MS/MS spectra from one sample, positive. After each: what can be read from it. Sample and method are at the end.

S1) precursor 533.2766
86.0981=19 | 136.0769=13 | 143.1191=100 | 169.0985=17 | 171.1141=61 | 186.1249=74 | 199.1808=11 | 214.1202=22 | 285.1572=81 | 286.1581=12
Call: Tentative composition C22H41N6O7S+. Estimated probability 0.65. Eluted at 3.1 min.
Annotated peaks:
143.1191 C7H15N2O+
169.0985 C8H13N2O2+
171.1141 C8H15N2O2+
186.1249 C8H16N3O2+
199.1808 C11H23N2O+
214.1202 C9H16N3O3+
285.1572 C12H21N4O4+

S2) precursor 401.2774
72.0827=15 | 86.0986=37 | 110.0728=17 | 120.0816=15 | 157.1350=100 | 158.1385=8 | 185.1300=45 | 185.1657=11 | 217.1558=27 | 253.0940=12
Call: Ion C19H37N4O5+, likely [M+H]+ of C19H36N4O5; structure open. A better scan would help confirm this. Estimated probability 0.89. Eluted at 3.2 min.
Annotated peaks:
110.0728 C5H8N3+
157.1350 C8H17N2O+
185.1300 C9H17N2O2+
185.1657 C10H21N2O+
217.1558 C10H21N2O3+

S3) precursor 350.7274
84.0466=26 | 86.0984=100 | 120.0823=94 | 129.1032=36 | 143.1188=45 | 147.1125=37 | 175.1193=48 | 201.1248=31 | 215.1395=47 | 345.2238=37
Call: Small ions: 143.1188 C7H15N2O+. Eluted at 3.1 min.

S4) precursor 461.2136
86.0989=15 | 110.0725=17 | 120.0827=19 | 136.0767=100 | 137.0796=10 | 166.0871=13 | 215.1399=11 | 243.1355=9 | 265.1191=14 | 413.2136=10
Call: No confident match or formula. Eluted at 3.1 min.

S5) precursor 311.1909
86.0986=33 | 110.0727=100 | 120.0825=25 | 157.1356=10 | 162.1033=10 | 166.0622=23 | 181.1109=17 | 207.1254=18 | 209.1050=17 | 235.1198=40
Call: Small ions: 162.1033 C9H12N3+. Eluted at 3.1 min.

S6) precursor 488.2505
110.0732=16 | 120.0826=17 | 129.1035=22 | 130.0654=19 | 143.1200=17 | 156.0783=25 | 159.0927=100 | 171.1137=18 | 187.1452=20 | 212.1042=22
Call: Small ions: 159.0927 C10H11N2+, 130.0654 C9H8N+. Eluted at 3.1 min.

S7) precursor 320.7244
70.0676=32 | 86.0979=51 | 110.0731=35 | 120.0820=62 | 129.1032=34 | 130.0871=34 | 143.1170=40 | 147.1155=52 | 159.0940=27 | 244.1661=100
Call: Not annotated. Eluted at 3.1 min.

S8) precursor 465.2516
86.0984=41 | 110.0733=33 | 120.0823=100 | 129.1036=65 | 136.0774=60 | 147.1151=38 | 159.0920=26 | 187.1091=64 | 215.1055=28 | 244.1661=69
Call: Small ions: 159.0920 C10H11N2+. Eluted at 3.1 min.

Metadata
Sample origin: Mus musculus
Instrument: impact
Sample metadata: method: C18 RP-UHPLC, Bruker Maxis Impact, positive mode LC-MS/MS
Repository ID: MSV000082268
